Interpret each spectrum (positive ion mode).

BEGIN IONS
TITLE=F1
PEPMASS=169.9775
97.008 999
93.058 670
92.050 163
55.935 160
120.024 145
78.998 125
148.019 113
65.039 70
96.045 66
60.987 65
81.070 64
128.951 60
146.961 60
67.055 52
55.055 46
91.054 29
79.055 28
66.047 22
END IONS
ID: Unknown. Eluted at 7.0 min.

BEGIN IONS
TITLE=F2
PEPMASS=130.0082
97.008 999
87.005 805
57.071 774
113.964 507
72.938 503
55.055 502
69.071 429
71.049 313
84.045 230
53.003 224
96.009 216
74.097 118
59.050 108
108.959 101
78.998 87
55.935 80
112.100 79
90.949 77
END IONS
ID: No annotation. Eluted at 7.0 min.

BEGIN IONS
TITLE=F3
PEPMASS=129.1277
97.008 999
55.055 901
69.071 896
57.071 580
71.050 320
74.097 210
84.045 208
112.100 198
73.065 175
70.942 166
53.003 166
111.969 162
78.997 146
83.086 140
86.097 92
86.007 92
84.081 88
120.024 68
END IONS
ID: C8H17O+; most likely C8H16O as [M+H]+. No structure assigned. Likely class: Organooxygen compounds. Confidence 0.96. Eluted at 7.1 min.
Possible structures for C8H16O [M+H]+ (probability): CC(C)=CCCC(C)O, p=0.15; 2-Ethylhexanal, CCCCC(C=O)CC, p=0.11; 1-Octen-3-ol, C=CC(O)CCCCC, p=0.11; 3,5-dimethylhex-1-en-3-ol, C=CC(C)(O)CC(C)C, p=0.05; other, p=0.58
Peak assignments: 55.055: C4H7+; 57.071: C4H9+; 69.071: C5H9+; 71.050: C4H7O+; 73.065: C4H9O+; 83.086: C6H11+

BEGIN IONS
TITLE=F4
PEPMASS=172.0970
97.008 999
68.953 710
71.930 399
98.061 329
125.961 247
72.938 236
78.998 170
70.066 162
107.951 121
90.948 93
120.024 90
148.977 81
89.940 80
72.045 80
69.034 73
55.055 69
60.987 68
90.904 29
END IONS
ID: Ion formula probably C8H14NO3+. This spectrum alone may not be enough to confirm it. Much of the strong signal is not assigned to this ion. Eluted at 7.2 min.

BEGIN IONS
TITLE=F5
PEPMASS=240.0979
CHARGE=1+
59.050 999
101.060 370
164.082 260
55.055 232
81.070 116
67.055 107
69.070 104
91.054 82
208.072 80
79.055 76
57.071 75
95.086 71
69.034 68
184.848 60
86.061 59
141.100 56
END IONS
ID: Ion formula probably C10H14N3O4+. Confidence 0.67. Eluted at 7.3 min.
Peak assignments: 55.055: C4H7+; 57.071: C4H9+; 59.050: C3H7O+; 67.055: C5H7+; 69.034: C4H5O+; 69.070: C5H9+; 79.055: C6H7+; 81.070: C6H9+; 86.061: C4H8NO+; 91.054: C7H7+; 95.086: C7H11+; 101.060: C5H9O2+; 164.082: C8H10N3O+; 208.072: C9H10N3O3+

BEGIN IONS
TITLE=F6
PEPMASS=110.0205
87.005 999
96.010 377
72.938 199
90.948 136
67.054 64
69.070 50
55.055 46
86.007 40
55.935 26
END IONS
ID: Not annotated. Eluted at 7.5 min.

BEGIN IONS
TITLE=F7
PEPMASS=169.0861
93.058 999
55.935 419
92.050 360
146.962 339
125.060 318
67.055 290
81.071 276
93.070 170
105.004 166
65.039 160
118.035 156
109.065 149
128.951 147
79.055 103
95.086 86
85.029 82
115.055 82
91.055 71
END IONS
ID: Ion formula probably C9H13O3+. Much of the strong signal is not assigned to this ion. Eluted at 7.5 min.

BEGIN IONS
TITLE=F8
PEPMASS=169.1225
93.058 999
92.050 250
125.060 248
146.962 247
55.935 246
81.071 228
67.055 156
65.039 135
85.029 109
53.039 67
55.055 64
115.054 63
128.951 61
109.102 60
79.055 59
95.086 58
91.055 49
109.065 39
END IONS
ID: C10H17O2+; most likely C10H16O2 as [M+H]+. No structure assigned. Much of the strong signal is not assigned to this ion. Eluted at 7.5 min.

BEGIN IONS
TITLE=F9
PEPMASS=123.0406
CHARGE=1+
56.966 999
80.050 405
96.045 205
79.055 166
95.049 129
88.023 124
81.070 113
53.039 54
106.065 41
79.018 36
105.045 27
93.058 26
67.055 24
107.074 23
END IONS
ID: Low-mass fragments fit 53.039 C4H5+. Eluted at 7.6 min.

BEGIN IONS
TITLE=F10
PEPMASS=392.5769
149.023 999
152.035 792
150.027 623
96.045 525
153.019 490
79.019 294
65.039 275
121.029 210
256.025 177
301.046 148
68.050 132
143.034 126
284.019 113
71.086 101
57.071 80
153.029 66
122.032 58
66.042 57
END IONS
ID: Low-mass fragments fit 149.023 C8H5O3+, 143.034 C6H7O4+, 96.045 C5H6NO+, 79.019 C5H3O+, 71.086 C5H11+, 68.050 C4H6N+. Eluted at 7.6 min.

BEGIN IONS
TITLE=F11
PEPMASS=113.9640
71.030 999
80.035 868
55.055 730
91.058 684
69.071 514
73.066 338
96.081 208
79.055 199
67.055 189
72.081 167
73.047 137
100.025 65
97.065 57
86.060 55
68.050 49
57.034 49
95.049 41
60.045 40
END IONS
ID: Not annotated. Eluted at 7.7 min.

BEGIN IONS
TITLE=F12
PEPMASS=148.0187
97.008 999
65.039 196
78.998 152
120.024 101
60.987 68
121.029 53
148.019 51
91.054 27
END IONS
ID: Ion formula probably C11H2N+. May be an in-source fragment. Eluted at 7.8 min.

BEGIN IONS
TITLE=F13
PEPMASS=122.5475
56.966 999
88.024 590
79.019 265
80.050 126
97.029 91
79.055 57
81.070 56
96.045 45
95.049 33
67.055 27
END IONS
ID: No confident match or formula. Eluted at 7.8 min.

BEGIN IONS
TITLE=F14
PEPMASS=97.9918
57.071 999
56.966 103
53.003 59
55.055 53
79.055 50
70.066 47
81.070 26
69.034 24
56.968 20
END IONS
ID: Unassigned. Eluted at 7.8 min.

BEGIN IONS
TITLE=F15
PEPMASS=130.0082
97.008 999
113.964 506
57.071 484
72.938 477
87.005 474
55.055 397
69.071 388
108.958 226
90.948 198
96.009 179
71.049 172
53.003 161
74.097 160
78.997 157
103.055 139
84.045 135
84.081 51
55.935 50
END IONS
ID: Unknown. Eluted at 7.9 min.

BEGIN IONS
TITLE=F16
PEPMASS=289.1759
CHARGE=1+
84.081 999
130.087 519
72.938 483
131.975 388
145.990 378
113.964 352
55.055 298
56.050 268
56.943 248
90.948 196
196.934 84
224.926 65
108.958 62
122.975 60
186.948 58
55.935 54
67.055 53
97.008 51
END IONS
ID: C13H25N2O5+; most likely C13H24N2O5 as [M+H]+. No structure assigned. Likely class: Carboxylic acids and derivatives. Confidence 0.75. Eluted at 8.0 min.
Possible structures for C13H24N2O5 [M+H]+ (probability): 7-[[(1S)-5-amino-1-carboxypentyl]amino]-7-oxoheptanoic acid, NCCCCC(NC(=O)CCCCCC(=O)O)C(=O)O (in silico), p=0.11; other, p=0.89
Peak assignments: 55.055: C4H7+; 56.050: C3H6N+; 67.055: C5H7+; 84.081: C5H10N+; 130.087: C6H12NO2+

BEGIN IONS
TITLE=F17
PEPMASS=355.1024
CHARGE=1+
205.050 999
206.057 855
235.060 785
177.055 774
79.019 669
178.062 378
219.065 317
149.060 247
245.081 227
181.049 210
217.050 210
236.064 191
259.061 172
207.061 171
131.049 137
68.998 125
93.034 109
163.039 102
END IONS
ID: Likely Isobiflorin, Cc1cc(=O)c2c(O)cc(O)c(C3OC(CO)C(O)C(O)C3O)c2o1 or a close isomer (C16H18O9, [M+H]+). Confidence 0.77. Eluted at 8.0 min.
Possible structures for C16H18O9 [M+H]+ (probability): Isobiflorin, Cc1cc(=O)c2c(O)cc(O)c(C3OC(CO)C(O)C(O)C3O)c2o1, p=0.21; other, p=0.79
Peak assignments: 68.998: C3HO2+; 79.019: C5H3O+; 93.034: C6H5O+; 131.049: C9H7O+; 149.060: C9H9O2+; 163.039: C9H7O3+; 177.055: C10H9O3+; 178.062: C10H10O3+•; 181.049: C9H9O4+; 205.050: C11H9O4+; 206.057: C11H10O4+•; 217.050: C12H9O4+; 219.065: C12H11O4+; 235.060: C12H11O5+; 245.081: C14H13O4+; 259.061: C14H11O5+

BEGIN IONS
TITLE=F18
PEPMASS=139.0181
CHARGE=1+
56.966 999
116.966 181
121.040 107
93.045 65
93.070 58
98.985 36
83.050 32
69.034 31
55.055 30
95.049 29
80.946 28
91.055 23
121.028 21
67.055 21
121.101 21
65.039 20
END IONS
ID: Low-mass fragments fit 93.045 C5H5N2+. Eluted at 8.1 min.

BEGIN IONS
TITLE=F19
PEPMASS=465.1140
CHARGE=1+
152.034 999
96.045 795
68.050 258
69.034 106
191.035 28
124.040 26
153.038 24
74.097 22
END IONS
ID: Ranked ion formulas (unconfirmed): C20H21N2O11+ (79% of fragment height). The first would be C20H20N2O11 as [M+H]+. Under C20H21N2O11+: assigned ions: 152.034 C7H6NO3+, 96.045 C5H6NO+, 69.034 C4H5O+, 68.050 C4H6N+. Eluted at 8.3 min.

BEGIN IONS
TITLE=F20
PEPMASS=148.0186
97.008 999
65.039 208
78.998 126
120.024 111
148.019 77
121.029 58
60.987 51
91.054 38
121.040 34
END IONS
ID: Ion formula probably C11H2N+. May be an in-source fragment. Eluted at 8.3 min.

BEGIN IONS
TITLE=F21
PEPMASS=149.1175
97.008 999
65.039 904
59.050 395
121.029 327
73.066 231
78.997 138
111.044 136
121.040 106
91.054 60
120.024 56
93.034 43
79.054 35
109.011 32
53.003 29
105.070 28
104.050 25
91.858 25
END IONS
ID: Ion formula probably C7H17O3+. This spectrum alone may not be enough to confirm it. Eluted at 8.5 min.

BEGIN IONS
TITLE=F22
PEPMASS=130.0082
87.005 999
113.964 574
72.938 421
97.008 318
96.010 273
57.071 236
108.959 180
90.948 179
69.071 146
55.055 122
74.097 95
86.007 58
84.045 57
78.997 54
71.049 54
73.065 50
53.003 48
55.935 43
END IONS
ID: Unassigned. Eluted at 8.5 min.

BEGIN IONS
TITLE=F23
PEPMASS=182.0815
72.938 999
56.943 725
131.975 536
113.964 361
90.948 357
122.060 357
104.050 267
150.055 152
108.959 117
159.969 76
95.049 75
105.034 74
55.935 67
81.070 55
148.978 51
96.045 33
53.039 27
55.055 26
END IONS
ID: Ion formula probably C9H12NO3+. Much of the strong signal is not assigned to this ion. Eluted at 8.5 min.

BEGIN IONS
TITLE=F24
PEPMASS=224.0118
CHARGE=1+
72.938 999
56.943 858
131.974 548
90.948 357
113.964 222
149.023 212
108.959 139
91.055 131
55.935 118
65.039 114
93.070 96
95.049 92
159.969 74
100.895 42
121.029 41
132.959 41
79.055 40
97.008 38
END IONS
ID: Likely inorganic or metal-containing ion. Confidence 0.80. Eluted at 8.6 min.

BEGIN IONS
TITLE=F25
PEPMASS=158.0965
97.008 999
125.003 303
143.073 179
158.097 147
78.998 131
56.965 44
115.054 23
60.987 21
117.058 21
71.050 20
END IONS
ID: Ion formula C11H12N+; adduct and structure open. May be an in-source fragment. Much of the strong signal is not assigned to this ion. Eluted at 8.6 min.

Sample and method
Mass spectrometer: Thermo-Fisher Q-Orbitrap MS/MS
Preparation in this study: UHPLC-Q-Exactive Orbitrap MS/MS of Chinese medicine extracts.
Dataset: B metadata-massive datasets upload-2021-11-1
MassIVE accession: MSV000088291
